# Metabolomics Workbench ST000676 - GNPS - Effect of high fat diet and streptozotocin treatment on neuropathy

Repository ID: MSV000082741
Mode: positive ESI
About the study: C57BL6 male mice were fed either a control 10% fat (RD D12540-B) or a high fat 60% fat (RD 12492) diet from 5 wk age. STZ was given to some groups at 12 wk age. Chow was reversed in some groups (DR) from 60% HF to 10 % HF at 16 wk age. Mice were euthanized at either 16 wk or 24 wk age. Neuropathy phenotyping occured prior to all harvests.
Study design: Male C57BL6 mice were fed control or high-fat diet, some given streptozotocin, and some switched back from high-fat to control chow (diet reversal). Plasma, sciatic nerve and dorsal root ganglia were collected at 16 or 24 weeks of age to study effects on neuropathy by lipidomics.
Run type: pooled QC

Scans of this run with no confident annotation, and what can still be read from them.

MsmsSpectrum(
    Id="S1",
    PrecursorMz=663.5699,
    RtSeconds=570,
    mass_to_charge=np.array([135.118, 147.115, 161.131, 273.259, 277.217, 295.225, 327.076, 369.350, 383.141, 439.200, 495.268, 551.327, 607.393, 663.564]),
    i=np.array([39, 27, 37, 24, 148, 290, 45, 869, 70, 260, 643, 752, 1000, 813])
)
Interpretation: C45H75O3+; most likely C45H74O3 as [M+H]+. No structure assigned.

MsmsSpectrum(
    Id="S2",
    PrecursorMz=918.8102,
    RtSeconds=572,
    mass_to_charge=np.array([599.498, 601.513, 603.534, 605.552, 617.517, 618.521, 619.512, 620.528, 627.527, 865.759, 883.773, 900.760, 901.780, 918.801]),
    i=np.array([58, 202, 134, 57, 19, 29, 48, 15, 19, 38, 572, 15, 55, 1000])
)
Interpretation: Neutral losses: H2O + NH3 to 883.773. No formula scored well. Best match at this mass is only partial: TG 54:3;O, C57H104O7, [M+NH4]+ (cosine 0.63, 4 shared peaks).

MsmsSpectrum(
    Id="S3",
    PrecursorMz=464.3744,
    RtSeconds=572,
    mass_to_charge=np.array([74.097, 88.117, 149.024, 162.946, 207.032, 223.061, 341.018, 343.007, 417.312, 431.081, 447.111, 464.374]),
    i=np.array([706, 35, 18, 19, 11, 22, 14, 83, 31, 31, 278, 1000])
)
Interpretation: The ion is C28H50NO4+. A better scan would help confirm this.
Assigned peaks: 464.374: C28H50NO4+ precursor | 74.097: C4H12N+

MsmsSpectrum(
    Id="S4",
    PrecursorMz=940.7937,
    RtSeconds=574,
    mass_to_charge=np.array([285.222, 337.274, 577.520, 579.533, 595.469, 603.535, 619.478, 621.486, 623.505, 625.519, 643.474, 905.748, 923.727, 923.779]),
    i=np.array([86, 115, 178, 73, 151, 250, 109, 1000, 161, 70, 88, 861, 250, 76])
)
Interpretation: Tentative composition C59H106NO7+. A better scan would help confirm this.

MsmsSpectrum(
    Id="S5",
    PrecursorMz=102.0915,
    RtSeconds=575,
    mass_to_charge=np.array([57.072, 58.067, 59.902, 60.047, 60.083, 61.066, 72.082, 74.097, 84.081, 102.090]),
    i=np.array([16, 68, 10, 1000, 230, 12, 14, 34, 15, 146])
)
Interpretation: Tentative composition C5H12NO+. Much of the strong signal is not assigned to this ion.

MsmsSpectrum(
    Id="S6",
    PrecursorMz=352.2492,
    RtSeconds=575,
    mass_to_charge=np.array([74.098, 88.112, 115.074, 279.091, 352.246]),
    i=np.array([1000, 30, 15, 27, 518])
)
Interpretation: The ion is C20H34NO4+. A better scan would help confirm this.

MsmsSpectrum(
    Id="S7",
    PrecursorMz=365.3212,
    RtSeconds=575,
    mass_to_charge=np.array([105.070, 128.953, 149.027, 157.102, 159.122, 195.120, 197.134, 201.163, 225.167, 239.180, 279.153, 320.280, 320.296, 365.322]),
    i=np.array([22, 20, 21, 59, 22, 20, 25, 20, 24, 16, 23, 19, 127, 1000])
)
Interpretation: Tentative composition C27H41+. The call may need more than this one scan.

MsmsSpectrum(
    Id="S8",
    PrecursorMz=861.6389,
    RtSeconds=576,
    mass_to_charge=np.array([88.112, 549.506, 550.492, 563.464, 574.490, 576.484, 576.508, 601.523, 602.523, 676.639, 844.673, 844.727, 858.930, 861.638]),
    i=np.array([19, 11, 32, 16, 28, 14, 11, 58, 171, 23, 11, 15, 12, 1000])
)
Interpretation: Tentative composition C53H90KO6+.
Assigned peaks: 861.638: C53H90KO6+ precursor | 602.523: C39H70O4+• | 563.464: C35H63O5+

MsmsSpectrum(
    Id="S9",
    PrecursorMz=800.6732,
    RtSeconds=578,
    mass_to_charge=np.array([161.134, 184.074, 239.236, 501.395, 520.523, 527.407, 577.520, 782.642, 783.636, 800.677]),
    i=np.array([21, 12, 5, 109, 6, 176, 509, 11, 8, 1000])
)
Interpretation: Tentative composition C50H90NO6+.
Assigned peaks: 800.677: C50H90NO6+ precursor | 577.520: C37H69O4+ | 527.407: C34H55O4+ | 501.395: C32H53O4+

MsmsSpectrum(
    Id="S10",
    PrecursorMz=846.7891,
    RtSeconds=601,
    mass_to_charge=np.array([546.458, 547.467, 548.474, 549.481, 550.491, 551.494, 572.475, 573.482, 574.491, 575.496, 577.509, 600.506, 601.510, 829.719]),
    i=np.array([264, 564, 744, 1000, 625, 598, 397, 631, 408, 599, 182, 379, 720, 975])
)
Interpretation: Tentative composition C54H104NO5+. Another ion of the same compound would help confirm this.

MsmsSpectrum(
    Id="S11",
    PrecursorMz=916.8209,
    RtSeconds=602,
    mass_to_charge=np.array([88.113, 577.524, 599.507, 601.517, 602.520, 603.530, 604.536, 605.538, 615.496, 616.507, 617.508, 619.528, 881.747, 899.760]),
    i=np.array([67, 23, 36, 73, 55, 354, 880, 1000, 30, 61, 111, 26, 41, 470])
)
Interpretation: Tentative composition C58H108NO6+. The selected precursor is its M+2 isotope peak.

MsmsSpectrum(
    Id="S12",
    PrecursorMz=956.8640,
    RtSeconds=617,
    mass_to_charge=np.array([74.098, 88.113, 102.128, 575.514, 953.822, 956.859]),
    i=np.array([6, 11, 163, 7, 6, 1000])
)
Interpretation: Tentative composition C61H114NO6+. A better scan would help confirm this.

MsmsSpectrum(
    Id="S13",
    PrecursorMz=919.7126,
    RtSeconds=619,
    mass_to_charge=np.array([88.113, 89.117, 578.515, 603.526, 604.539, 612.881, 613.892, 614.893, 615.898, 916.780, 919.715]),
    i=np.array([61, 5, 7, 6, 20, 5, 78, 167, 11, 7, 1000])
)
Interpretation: The ion is C57H100KO6+. Another ion of the same compound would help confirm this.

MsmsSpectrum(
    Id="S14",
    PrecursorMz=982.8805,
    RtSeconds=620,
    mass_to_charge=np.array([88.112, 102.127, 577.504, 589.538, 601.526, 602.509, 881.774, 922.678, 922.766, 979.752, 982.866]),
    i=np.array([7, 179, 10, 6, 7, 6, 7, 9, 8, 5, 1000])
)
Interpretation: Tentative composition C63H116NO6+.

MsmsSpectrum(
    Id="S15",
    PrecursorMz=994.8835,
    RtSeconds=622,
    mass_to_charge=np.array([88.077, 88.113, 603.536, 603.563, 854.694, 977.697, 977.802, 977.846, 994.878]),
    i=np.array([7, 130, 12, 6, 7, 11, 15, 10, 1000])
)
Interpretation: Tentative composition C64H116NO6+.
Assigned peaks: 994.878: C64H116NO6+ precursor | 977.846: C64H113O6+ (NH3 lost)

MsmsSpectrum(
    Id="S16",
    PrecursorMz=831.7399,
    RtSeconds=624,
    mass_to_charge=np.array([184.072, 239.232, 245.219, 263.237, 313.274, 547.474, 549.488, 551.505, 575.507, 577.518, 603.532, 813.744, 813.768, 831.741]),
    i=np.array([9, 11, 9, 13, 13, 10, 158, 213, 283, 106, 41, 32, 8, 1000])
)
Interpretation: The ion is C53H99O6+.
Assigned peaks: 831.741: C53H99O6+ precursor | 603.532: C39H71O4+ | 577.518: C37H69O4+ | 551.505: C35H67O4+ | 549.488: C35H65O4+ | 313.274: C19H37O3+ | 263.237: C18H31O+

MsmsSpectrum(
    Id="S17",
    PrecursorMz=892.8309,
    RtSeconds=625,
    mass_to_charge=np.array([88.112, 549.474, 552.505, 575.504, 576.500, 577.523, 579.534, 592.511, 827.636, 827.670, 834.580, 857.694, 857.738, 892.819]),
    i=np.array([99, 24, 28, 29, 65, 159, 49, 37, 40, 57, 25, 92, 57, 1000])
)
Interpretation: Tentative composition C56H110NO6+.

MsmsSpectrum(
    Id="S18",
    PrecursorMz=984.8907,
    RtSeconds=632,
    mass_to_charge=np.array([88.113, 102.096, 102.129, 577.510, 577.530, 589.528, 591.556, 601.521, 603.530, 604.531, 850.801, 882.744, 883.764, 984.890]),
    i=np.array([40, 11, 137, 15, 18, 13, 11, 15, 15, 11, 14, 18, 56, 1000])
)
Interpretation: Tentative composition C63H118NO6+. A better scan would help confirm this.

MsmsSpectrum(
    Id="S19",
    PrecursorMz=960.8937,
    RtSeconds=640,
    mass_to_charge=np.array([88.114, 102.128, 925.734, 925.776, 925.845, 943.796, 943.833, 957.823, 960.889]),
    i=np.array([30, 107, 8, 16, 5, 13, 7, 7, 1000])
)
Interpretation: Tentative composition C61H118NO6+. A better scan would help confirm this.

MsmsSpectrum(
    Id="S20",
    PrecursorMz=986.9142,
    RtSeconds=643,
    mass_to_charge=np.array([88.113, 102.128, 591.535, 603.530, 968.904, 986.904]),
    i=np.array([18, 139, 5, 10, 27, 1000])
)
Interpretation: Tentative composition C63H120NO6+.
Assigned peaks: 986.904: C63H120NO6+ precursor | 968.904: C63H118NO5+ (H2O lost) | 603.530: C39H71O4+

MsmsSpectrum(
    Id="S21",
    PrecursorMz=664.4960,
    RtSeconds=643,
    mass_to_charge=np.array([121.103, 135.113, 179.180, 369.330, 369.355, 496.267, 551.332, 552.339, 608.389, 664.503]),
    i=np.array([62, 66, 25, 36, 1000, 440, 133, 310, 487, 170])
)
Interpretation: Tentative composition C39H70NO5S+. A better scan would help confirm this.

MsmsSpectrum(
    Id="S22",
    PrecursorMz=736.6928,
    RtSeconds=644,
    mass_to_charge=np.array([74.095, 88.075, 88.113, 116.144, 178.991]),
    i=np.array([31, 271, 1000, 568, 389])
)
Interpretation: Low-mass fragments fit 116.144 C7H18N+, 88.113 C5H14N+, 88.075 C4H10NO+. No formula scored well. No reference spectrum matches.

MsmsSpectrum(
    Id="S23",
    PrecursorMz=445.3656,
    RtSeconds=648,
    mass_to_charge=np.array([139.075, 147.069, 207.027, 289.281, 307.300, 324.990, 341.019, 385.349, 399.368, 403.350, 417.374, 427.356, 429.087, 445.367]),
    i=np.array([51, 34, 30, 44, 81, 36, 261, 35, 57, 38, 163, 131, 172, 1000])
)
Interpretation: Likely siloxane background ion.

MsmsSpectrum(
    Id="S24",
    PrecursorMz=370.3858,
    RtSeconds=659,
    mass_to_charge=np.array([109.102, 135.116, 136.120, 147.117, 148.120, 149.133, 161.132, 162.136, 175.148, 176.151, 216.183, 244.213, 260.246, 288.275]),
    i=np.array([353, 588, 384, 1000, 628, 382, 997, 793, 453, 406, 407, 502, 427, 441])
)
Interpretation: Low-mass fragments fit 161.132 C12H17+, 149.133 C11H17+, 147.117 C11H15+, 135.116 C10H15+, 109.102 C8H13+. No formula scored well. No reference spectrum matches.

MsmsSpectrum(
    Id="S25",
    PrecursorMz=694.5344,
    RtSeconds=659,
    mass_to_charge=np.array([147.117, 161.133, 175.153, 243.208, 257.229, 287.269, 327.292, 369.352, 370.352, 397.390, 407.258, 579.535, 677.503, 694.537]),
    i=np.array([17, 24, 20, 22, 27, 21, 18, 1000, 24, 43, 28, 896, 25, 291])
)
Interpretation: C37H77NO8P+; most likely C37H73O8P as [M+NH4]+. No structure assigned. A better scan would help confirm this.
Assigned peaks: 694.537: C37H77NO8P+ precursor | 369.352: C27H45+

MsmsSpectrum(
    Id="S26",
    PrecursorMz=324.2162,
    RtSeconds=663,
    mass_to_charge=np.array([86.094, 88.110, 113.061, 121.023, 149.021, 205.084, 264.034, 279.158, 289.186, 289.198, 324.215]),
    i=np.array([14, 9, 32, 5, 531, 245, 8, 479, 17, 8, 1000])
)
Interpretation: Tentative composition C18H30NO4+. The call may need more than this one scan.

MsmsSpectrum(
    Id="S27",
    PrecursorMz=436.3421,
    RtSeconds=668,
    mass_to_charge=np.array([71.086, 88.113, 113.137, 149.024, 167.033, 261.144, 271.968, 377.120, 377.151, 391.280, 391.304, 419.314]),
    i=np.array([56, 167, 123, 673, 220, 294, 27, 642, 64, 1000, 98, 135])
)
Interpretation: Neutral losses: NH3 to 419.314. Low-mass fragments fit 88.113 C5H14N+, 71.086 C5H11+. No formula scored well. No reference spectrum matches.

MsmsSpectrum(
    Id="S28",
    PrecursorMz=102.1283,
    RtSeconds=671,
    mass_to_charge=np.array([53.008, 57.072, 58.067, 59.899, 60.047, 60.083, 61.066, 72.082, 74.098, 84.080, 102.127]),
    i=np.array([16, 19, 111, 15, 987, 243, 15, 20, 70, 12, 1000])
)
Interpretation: Tentative composition C6H16N+. Much of the strong signal is not assigned to this ion.

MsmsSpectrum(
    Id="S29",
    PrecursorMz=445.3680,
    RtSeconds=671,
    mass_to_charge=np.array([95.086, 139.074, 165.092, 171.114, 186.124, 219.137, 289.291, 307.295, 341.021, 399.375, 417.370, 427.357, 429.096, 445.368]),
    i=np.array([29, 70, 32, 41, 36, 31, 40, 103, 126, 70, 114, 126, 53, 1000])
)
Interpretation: The ion is C29H49O3+.
